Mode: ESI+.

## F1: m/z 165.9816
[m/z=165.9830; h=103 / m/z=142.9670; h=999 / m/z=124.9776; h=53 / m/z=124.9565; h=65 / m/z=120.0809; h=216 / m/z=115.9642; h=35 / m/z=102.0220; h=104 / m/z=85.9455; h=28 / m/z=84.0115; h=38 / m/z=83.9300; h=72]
Reads as inorganic or metal-containing ion. RT 843 s.

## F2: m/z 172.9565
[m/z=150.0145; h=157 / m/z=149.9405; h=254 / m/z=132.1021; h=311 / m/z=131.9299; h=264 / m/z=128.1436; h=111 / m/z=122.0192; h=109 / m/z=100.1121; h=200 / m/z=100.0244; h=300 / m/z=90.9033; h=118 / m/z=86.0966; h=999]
Reads as inorganic or metal-containing ion. This scan alone may not settle the call. RT 844 s.

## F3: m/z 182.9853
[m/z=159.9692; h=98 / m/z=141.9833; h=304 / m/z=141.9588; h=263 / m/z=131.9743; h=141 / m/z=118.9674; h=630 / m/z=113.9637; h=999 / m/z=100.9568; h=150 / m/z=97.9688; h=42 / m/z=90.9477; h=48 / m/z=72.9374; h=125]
Reads as iron adduct ion (FeC5H7N2O2+). RT 844 s.

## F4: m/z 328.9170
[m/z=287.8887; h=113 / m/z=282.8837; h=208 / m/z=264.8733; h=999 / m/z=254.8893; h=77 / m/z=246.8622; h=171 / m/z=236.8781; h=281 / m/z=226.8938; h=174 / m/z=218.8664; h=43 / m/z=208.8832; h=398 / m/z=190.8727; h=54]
Reads as inorganic or metal-containing ion. RT 844 s.

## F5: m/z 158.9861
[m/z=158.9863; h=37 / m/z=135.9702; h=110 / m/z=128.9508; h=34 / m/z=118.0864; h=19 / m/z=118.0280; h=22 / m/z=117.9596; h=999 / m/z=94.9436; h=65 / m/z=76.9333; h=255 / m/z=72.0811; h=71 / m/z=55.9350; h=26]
Reads as inorganic or metal-containing ion. RT 844 s.

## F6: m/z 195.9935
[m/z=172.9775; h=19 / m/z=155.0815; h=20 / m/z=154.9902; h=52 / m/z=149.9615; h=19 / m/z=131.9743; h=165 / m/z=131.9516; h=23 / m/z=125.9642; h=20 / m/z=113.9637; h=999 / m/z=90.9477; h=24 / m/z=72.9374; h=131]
Reads as inorganic or metal-containing ion. RT 845 s.

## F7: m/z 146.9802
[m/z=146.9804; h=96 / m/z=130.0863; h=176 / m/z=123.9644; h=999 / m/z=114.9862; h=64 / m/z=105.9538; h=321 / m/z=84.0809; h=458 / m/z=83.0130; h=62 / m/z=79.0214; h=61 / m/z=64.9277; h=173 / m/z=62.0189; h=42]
Reads as inorganic or metal-containing ion. This scan alone may not settle the call. RT 845 s.

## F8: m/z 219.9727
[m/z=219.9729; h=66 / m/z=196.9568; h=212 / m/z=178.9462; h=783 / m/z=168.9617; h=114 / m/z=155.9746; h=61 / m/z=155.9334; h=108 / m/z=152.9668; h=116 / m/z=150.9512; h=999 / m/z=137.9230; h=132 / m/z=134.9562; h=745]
Reads as inorganic or metal-containing ion. RT 846 s.

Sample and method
Organism or sample type: Bacteroides thetaiotaomicron
Instrument: Q Exactive
Study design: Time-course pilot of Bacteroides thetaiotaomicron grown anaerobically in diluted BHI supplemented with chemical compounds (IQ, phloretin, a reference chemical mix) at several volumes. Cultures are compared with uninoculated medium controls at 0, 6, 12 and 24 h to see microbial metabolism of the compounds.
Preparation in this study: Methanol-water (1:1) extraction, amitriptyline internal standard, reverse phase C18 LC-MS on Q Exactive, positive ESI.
Medium: diluted BHI
Setting: anaerobic
Material: culture supernatant
Extract: methanol-water (1:1)
Dose: 20 uL
Time: 6 h
Treatment: none (BHI only)
Method: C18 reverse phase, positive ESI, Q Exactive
Strain: VPI-5482
Title: Bacteroides thetaiotaomicron
Accession: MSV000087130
